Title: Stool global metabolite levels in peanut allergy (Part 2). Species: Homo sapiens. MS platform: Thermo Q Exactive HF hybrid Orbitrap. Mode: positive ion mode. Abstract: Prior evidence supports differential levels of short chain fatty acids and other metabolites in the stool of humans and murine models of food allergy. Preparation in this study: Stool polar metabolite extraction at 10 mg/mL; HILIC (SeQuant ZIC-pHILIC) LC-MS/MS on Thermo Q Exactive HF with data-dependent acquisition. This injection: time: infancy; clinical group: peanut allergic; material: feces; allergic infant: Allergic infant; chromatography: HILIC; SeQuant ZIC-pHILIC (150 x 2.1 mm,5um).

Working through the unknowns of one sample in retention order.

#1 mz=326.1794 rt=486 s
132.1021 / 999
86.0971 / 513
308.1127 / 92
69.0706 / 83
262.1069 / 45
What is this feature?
By mass alone: 132.1021 C6H14NO2+, 86.0971 C5H12N+, 69.0706 C5H9+. Often a marker: 86.0971 (leucine or isoleucine immonium); isomers are possible. Ranked ion formulas (unconfirmed): C17H28NO3S+, score 0.48. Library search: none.

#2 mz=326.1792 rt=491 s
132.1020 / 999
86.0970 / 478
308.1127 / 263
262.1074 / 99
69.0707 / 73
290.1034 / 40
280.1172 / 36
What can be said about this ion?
By mass alone: 132.1020 C6H14NO2+, 86.0970 C5H12N+, 69.0707 C5H9+. Often a marker: 86.0970 (leucine or isoleucine immonium); isomers are possible. Ranked ion formulas (unconfirmed): C17H28NO3S+, score 0.38. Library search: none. The spectrum may be mixed.

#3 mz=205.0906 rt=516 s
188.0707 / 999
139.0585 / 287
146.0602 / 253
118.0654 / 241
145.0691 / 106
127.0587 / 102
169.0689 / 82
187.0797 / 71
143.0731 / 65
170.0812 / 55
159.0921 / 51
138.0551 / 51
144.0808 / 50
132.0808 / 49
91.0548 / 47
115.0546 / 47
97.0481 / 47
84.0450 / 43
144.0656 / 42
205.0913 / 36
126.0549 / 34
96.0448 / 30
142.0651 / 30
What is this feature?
Ion formula C8H14NO5+; adduct and structure open. What was isolated is the M+1 isotope of that ion. The spectrum may be mixed.

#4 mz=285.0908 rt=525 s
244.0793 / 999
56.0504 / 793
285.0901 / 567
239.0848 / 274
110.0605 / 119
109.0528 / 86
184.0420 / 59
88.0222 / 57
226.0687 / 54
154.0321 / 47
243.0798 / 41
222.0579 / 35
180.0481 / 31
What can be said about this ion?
Neutral losses: CH2O2 to 239.0848. By mass alone: 110.0605 C6H8NO+, 56.0504 C3H6N+. No formula scored well. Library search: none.

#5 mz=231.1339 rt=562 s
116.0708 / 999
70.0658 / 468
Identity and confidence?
Ion formula probably C10H19N2O4+. Class: Carboxylic acids and derivatives. Confidence 0.85.
Peak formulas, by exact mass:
  116.0708: C5H10NO2+
  70.0658: C4H8N+

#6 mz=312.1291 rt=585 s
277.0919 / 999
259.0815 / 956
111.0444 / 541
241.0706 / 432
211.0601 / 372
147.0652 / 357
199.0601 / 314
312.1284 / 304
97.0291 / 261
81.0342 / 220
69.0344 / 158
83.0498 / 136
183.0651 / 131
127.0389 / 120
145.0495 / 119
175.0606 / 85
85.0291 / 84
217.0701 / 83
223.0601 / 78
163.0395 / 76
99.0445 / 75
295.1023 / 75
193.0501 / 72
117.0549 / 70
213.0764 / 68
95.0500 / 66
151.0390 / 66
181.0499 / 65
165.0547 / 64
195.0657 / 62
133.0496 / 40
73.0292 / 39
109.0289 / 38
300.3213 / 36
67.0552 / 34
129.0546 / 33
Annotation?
Ion formula probably C11H22NO9+. This ion alone may not settle the call. Confidence 0.61.
Peak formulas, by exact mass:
  312.1284: precursor
  295.1023: C11H19O9+
  277.0919: C11H17O8+
  259.0815: C11H15O7+
  241.0706: C11H13O6+
  223.0601: C11H11O5+
  217.0701: C9H13O6+
  213.0764: C10H13O5+
  211.0601: C10H11O5+
  199.0601: C9H11O5+
  195.0657: C10H11O4+
  193.0501: C10H9O4+
  183.0651: C9H11O4+
  181.0499: C9H9O4+
  175.0606: C7H11O5+
  165.0547: C9H9O3+
  163.0395: C9H7O3+
  151.0390: C8H7O3+
  147.0652: C6H11O4+
  145.0495: C6H9O4+
  133.0496: C5H9O4+
  127.0389: C6H7O3+
  117.0549: C5H9O3+
  111.0444: C6H7O2+
  99.0445: C5H7O2+
  97.0291: C5H5O2+
  95.0500: C6H7O+
  85.0291: C4H5O2+
  83.0498: C5H7O+
  81.0342: C5H5O+
  69.0344: C4H5O+

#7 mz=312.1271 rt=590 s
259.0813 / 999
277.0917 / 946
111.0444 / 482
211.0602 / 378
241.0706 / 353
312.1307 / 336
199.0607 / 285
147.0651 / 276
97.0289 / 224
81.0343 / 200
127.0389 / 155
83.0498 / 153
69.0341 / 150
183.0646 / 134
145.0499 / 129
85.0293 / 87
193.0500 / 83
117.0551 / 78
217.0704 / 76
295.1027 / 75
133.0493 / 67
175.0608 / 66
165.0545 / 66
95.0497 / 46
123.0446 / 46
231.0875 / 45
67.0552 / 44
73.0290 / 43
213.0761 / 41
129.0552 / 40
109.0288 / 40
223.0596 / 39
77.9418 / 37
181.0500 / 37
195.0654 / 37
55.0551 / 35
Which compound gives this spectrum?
By mass alone: 117.0551 C5H9O3+, 111.0444 C6H7O2+, 97.0289 C5H5O2+, 85.0293 C4H5O2+, 83.0498 C5H7O+, 81.0343 C5H5O+, 69.0341 C4H5O+. No formula scored well. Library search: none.

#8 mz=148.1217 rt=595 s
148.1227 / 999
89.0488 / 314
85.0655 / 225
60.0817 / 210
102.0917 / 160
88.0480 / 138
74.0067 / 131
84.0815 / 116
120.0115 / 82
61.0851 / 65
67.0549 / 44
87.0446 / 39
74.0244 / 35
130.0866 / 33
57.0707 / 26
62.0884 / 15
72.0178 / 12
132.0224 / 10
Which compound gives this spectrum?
Neutral losses: C3H9N to 89.0488. By mass alone: 102.0917 C5H12NO+. No formula scored well. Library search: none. The spectrum may be mixed.

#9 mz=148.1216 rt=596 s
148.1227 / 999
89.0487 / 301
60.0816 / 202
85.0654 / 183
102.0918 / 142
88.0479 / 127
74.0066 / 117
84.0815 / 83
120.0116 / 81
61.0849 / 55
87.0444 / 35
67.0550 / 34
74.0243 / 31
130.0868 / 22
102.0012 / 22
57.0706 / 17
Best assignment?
Neutral losses: C3H9N to 89.0487. By mass alone: 102.0918 C5H12NO+. No formula scored well. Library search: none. The spectrum may be mixed.

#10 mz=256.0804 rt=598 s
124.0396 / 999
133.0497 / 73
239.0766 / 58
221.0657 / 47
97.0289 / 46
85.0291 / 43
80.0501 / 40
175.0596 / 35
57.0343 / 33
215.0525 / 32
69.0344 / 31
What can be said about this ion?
[M]+ of C11H14NO6, probably ribosylnicotinic acid, O=C([O-])c1ccc[n+](C2OC(CO)C(O)C2O)c1. Class: Organooxygen compounds. Confidence 0.82.
Peak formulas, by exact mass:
  133.0497: C5H9O4+
  124.0396: C6H6NO2+
  97.0289: C5H5O2+
  85.0291: C4H5O2+
Ranked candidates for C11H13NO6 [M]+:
  ribosylnicotinic acid, O=C([O-])c1ccc[n+](C2OC(CO)C(O)C2O)c1: 82%
  none of these: 18%

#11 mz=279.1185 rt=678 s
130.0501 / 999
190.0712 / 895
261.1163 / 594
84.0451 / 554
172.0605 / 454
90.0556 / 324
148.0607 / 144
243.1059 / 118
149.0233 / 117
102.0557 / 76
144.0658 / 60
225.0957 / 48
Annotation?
Ion formula probably C10H19N2O7+. Class: Carboxylic acids and derivatives. Confidence 0.66.
Peak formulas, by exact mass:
  190.0712: C7H12NO5+
  172.0605: C7H10NO4+
  149.0233: C8H5O3+
  148.0607: C5H10NO4+
  144.0658: C6H10NO3+
  130.0501: C5H8NO3+
  102.0557: C4H8NO2+
  90.0556: C3H8NO2+
  84.0451: C4H6NO+

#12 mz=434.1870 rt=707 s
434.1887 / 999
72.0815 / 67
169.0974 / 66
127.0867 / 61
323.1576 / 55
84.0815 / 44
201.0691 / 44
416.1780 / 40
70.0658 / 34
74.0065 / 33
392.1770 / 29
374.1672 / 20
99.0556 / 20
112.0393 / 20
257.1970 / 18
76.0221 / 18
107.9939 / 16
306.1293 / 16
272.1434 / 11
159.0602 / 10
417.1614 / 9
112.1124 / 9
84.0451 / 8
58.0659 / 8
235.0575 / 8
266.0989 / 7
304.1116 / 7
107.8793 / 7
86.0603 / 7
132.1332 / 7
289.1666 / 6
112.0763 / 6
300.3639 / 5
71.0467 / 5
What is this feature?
C17H32N5O4S2+; most likely C17H31N5O4S2 as [M+H]+. No structure assigned. Class: Carboxylic acids and derivatives. Confidence 0.83.
Peak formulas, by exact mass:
  434.1887: precursor
  417.1614: C17H29N4O4S2+
  416.1780: C17H30N5O3S2+
  392.1770: C15H30N5O3S2+
  374.1672: C15H28N5O2S2+
  323.1576: C12H27N4O2S2+
  306.1293: C12H24N3O2S2+
  272.1434: C12H22N3O2S+
  266.0989: C9H20N3O2S2+
  257.1970: C12H25N4O2+
  169.0974: C8H13N2O2+
  127.0867: C6H11N2O+
  112.1124: C7H14N+
  112.0763: C6H10NO+
  112.0393: C5H6NO2+
  107.9939: C2H6NS2+
  99.0556: C4H7N2O+
  86.0603: C4H8NO+
  84.0815: C5H10N+
  84.0451: C4H6NO+
  76.0221: C2H6NS+
  74.0065: C2H4NS+
  72.0815: C4H10N+
  70.0658: C4H8N+
  58.0659: C3H8N+

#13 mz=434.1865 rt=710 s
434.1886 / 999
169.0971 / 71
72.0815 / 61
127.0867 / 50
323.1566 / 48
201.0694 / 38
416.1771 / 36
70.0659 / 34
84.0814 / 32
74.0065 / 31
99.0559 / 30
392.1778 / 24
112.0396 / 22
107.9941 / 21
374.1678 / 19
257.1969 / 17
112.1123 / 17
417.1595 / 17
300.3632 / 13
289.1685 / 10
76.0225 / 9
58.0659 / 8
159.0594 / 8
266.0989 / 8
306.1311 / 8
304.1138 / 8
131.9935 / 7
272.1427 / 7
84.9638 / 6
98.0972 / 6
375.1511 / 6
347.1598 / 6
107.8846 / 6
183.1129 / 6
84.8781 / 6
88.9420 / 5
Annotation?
C17H32N5O4S2+; most likely C17H31N5O4S2 as [M+H]+. No structure assigned. Confidence 0.83.
Peak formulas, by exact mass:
  434.1886: precursor
  416.1771: C17H30N5O3S2+
  392.1778: C15H30N5O3S2+
  375.1511: C15H27N4O3S2+
  374.1678: C15H28N5O2S2+
  323.1566: C12H27N4O2S2+
  306.1311: C12H24N3O2S2+
  304.1138: C12H22N3O2S2+
  289.1685: C12H25N4O2S+
  272.1427: C12H22N3O2S+
  266.0989: C9H20N3O2S2+
  257.1969: C12H25N4O2+
  183.1129: C9H15N2O2+
  169.0971: C8H13N2O2+
  159.0594: C6H11N2OS+
  131.9935: C4H6NS2+
  127.0867: C6H11N2O+
  112.1123: C7H14N+
  112.0396: C5H6NO2+
  107.9941: C2H6NS2+
  99.0559: C4H7N2O+
  98.0972: C6H12N+
  84.0814: C5H10N+
  76.0225: C2H6NS+
  74.0065: C2H4NS+
  72.0815: C4H10N+
  70.0659: C4H8N+
  58.0659: C3H8N+

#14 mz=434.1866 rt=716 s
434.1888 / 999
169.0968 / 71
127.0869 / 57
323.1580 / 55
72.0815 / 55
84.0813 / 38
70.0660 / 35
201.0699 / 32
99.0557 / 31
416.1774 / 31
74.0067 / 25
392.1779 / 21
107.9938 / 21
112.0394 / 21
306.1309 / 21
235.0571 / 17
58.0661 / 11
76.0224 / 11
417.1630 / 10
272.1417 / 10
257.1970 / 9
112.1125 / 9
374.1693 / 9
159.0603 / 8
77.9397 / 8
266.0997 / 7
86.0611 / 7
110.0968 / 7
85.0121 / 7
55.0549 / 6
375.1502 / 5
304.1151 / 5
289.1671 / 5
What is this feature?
C17H32N5O4S2+; most likely C17H31N5O4S2 as [M+H]+. No structure assigned. Confidence 0.84.
Peak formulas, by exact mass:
  434.1888: precursor
  417.1630: C17H29N4O4S2+
  416.1774: C17H30N5O3S2+
  392.1779: C15H30N5O3S2+
  374.1693: C15H28N5O2S2+
  323.1580: C12H27N4O2S2+
  306.1309: C12H24N3O2S2+
  304.1151: C12H22N3O2S2+
  272.1417: C12H22N3O2S+
  266.0997: C9H20N3O2S2+
  257.1970: C12H25N4O2+
  169.0968: C8H13N2O2+
  127.0869: C6H11N2O+
  112.1125: C7H14N+
  112.0394: C5H6NO2+
  110.0968: C7H12N+
  107.9938: C2H6NS2+
  99.0557: C4H7N2O+
  86.0611: C4H8NO+
  84.0813: C5H10N+
  76.0224: C2H6NS+
  74.0067: C2H4NS+
  72.0815: C4H10N+
  70.0660: C4H8N+
  58.0661: C3H8N+
  55.0549: C4H7+

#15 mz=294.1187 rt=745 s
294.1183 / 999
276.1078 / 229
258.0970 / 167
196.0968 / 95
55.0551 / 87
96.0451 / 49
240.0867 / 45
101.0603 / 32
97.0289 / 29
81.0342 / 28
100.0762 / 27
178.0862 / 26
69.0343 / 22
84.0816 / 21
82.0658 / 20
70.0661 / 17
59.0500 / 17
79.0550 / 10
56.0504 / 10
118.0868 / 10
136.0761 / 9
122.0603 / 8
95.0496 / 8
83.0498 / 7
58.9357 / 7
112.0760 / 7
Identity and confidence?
C11H20NO8+; most likely C11H19NO8 as [M+H]+. No structure assigned. Confidence 0.77.
Peak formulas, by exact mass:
  294.1183: precursor
  276.1078: C11H18NO7+
  258.0970: C11H16NO6+
  240.0867: C11H14NO5+
  196.0968: C10H14NO3+
  178.0862: C10H12NO2+
  118.0868: C5H12NO2+
  101.0603: C5H9O2+
  100.0762: C5H10NO+
  97.0289: C5H5O2+
  96.0451: C5H6NO+
  84.0816: C5H10N+
  82.0658: C5H8N+
  81.0342: C5H5O+
  79.0550: C6H7+
  70.0661: C4H8N+
  69.0343: C4H5O+
  59.0500: C3H7O+
  56.0504: C3H6N+
  55.0551: C4H7+
Ranked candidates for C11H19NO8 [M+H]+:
  O=C(O)CCCCNC(=O)C1OC(O)C(O)C(O)C1O (in silico): 12%
  CC(C)C(NC(=O)C1OC(O)C(O)C(O)C1O)C(=O)O (in silico): 6%
  none of these: 82%
